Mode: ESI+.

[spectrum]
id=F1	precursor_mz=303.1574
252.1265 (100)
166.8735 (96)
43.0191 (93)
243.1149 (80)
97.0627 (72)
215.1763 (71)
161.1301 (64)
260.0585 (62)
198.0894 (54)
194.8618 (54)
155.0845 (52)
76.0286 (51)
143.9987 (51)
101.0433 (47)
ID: Unassigned.

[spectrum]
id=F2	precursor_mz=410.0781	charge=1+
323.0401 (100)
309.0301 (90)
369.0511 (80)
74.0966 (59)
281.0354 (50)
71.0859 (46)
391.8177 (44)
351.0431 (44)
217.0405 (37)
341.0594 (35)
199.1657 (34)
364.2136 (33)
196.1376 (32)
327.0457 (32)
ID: Mass differences fit C5H7NO3 to 281.0354. Small ions: 74.0966 C4H12N+, 71.0859 C5H11+.

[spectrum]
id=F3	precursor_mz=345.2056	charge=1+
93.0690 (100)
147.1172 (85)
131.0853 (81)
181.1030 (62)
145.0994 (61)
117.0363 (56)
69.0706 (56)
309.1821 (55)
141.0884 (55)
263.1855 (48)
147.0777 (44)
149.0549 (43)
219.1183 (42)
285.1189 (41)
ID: Ion C21H29O4+, likely [M+H]+ of C21H28O4; structure open. Some main peaks are unassigned, so the spectrum may be mixed.

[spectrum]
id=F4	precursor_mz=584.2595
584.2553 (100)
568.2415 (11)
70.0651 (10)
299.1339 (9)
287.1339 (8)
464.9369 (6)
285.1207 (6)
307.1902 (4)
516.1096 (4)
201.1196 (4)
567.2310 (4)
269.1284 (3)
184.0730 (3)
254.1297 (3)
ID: Small ions: 70.0651 C4H8N+. Commonly read as 70.0651 (proline immonium), though other structures fit. Tentative formulas, best first: C30H38N3O9+, score 0.21.

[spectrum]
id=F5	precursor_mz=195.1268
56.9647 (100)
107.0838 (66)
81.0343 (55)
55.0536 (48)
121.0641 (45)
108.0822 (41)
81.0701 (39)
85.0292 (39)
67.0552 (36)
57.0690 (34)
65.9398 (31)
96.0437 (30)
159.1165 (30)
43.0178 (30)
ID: Small ions: 57.0690 C4H9+.

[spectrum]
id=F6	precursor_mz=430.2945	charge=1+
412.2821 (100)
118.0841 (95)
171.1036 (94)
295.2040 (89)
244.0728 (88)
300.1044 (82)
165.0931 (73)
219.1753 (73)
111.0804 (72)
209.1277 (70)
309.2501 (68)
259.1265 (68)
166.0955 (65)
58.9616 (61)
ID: Composition C26H40NO4+; not identified further. Some main peaks are unassigned, so the spectrum may be mixed.

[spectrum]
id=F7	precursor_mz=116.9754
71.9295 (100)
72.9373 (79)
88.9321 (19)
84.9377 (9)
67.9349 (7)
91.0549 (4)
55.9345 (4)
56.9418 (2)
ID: Reads as inorganic or metal-containing ion. Confidence 0.80.

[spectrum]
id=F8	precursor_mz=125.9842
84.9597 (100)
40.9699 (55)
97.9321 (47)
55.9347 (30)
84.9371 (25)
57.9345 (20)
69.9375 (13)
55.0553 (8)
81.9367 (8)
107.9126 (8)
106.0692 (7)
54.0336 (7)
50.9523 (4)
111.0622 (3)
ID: Reads as inorganic or metal-containing ion. Confidence 0.80.

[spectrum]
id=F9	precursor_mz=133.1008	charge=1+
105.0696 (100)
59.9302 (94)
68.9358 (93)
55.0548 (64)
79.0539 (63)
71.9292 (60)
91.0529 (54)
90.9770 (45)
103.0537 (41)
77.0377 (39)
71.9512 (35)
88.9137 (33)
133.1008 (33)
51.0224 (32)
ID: Composition C10H13+; not identified further. Some main peaks are unassigned, so the spectrum may be mixed.

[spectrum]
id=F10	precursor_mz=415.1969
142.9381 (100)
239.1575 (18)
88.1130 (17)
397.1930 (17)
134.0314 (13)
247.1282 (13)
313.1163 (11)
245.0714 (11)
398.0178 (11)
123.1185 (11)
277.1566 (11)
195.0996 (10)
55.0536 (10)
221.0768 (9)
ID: Small ions: 55.0536 C4H7+.

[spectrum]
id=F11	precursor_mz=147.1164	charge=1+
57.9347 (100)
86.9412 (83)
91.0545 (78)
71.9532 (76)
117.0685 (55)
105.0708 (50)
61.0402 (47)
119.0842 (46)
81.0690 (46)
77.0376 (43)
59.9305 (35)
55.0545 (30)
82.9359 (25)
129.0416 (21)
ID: Mass differences fit C2H4 to 119.0842, C3H6 to 105.0708, C4H8 to 91.0545. Small ions: 91.0545 C7H7+, 81.0690 C6H9+, 55.0545 C4H7+. Commonly read as 91.0545 (benzyl or tropylium), though other structures fit.

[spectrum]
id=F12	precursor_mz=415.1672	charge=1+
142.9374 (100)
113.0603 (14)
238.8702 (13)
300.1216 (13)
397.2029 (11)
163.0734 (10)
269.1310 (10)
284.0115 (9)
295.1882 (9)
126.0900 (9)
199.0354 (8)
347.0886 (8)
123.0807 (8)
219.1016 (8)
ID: Small ions: 123.0807 C8H11O+, 113.0603 C6H9O2+.

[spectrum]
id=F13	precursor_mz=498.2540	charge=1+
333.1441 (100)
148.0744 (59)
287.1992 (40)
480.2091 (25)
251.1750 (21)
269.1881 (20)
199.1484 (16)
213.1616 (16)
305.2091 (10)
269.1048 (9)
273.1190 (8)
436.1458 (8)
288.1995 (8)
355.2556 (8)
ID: Unassigned.

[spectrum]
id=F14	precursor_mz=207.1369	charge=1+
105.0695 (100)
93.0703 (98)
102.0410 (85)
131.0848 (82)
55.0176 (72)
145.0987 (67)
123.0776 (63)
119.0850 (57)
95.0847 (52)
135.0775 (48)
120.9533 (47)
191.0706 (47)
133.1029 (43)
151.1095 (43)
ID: Composition C13H19O2+; not identified further.

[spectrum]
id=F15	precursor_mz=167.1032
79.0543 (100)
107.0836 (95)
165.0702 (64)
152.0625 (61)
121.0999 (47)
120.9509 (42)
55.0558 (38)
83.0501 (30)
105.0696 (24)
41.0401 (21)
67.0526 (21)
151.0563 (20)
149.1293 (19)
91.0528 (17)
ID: Unknown.

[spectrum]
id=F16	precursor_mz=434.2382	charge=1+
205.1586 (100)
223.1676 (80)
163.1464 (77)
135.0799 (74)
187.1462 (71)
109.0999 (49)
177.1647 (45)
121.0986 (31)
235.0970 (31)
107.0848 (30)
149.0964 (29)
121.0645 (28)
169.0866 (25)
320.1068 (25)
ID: Small ions: 169.0866 C9H13O3+, 149.0964 C10H13O+, 107.0848 C8H11+.

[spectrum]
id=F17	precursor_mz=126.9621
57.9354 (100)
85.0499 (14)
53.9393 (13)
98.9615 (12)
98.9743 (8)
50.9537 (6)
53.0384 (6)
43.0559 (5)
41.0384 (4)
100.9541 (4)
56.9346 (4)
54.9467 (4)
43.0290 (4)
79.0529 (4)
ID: Reads as inorganic or metal-containing ion. Confidence 0.80.

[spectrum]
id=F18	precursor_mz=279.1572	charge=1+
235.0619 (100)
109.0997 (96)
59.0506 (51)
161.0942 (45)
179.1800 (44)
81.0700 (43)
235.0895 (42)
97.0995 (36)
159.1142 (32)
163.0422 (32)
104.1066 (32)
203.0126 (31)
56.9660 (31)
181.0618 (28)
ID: Small ions: 104.1066 C5H14NO+, 81.0700 C6H9+. Commonly read as 104.1066 (choline), though other structures fit.

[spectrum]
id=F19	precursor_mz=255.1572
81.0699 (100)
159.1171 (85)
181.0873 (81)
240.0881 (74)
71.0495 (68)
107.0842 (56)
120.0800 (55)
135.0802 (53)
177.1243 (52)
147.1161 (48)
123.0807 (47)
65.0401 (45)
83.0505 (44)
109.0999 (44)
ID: Mass differences fit C6H10O4 to 109.0999. Small ions: 147.1161 C11H15+, 135.0802 C9H11O+, 120.0800 C8H10N+, 81.0699 C6H9+, 71.0495 C4H7O+. Commonly read as 120.0800 (phenylalanine immonium), though other structures fit.

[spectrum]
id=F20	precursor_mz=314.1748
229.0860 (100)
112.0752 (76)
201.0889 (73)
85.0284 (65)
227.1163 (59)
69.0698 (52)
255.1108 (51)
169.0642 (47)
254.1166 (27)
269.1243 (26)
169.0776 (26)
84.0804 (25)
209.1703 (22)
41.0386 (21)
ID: Tentative composition C19H24NO3+. Some main peaks are unassigned, so the spectrum may be mixed.

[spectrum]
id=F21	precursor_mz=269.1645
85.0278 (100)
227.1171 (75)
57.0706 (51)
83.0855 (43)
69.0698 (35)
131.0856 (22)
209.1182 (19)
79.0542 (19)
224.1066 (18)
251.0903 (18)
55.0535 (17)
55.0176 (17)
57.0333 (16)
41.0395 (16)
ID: Mass differences fit C3H6 to 227.1171, C2H7N to 224.1066. Small ions: 131.0856 C10H11+, 83.0855 C6H11+, 79.0542 C6H7+, 69.0698 C5H9+, 57.0706 C4H9+, 57.0333 C3H5O+, 55.0535 C4H7+, 55.0176 C3H3O+.

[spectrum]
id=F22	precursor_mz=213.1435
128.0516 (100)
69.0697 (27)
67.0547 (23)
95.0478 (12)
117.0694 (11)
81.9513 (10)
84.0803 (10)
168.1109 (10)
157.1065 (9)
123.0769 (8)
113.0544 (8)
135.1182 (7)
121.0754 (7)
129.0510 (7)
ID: Small ions: 84.0803 C5H10N+, 69.0697 C5H9+, 67.0547 C5H7+.

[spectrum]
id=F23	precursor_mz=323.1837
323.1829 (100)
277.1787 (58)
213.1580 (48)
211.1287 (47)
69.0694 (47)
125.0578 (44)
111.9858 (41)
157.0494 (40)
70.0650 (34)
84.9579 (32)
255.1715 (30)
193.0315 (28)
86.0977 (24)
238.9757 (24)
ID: Mass differences fit CH2O2 to 277.1787. Small ions: 70.0650 C4H8N+, 69.0694 C5H9+. Commonly read as 70.0650 (proline immonium), though other structures fit.

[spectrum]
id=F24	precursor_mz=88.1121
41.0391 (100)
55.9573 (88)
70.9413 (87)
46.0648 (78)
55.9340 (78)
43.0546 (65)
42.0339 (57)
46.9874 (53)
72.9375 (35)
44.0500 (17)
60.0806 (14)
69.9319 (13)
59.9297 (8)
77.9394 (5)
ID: Ion C5H14N+, likely [M+H]+ of C5H13N; structure open. Some main peaks are unassigned, so the spectrum may be mixed.

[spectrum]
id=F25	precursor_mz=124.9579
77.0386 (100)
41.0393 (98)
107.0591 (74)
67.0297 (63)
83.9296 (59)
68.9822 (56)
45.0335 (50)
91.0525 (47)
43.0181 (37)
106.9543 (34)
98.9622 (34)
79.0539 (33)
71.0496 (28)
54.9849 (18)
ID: No annotation.

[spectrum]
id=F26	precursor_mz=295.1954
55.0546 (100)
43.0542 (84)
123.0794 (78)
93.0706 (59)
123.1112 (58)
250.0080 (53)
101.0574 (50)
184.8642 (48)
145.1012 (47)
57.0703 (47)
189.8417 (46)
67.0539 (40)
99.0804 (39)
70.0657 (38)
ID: Small ions: 145.1012 C11H13+, 93.0706 C7H9+, 70.0657 C4H8N+, 67.0539 C5H7+, 57.0703 C4H9+, 55.0546 C4H7+, 43.0542 C3H7+. Commonly read as 70.0657 (proline immonium), though other structures fit.

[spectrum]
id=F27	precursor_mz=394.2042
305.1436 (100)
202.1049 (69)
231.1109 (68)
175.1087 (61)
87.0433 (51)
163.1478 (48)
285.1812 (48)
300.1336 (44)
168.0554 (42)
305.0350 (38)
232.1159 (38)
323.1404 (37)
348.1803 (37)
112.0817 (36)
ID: Small ions: 163.1478 C12H19+, 87.0433 C4H7O2+.

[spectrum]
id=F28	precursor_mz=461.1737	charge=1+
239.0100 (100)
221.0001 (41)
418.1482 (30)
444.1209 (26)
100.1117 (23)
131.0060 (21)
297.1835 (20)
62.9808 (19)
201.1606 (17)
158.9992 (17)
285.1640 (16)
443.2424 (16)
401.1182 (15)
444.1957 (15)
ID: Small ions: 100.1117 C6H14N+.

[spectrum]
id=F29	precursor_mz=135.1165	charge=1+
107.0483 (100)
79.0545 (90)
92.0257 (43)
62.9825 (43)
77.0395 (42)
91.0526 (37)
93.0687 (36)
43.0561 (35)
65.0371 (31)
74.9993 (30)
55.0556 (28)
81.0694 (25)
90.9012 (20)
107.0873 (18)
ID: Composition C10H15+; not identified further. Some main peaks are unassigned, so the spectrum may be mixed.

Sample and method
Organism: Homo sapiens
Acquired on: 6545 Q-TOF LC/MS
Data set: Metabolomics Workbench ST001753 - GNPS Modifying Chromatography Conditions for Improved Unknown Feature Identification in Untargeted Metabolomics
Tags: GNPS
